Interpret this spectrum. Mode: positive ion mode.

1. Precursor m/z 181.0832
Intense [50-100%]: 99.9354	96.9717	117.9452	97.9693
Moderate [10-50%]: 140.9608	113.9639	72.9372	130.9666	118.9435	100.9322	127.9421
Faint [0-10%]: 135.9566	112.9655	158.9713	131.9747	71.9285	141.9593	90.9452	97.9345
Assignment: Reads as inorganic or metal-containing ion. This scan alone may not settle the call. (p = 0.77). Eluted at 0.2 min.

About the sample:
Organism or sample type: Acinonyx jubatus
Mass spectrometer: maXis
Method: C18 positive ESI maXis
Time: Day 8
Health: healthy
Material: feces
Treatment: diet change to new meat diet
Study: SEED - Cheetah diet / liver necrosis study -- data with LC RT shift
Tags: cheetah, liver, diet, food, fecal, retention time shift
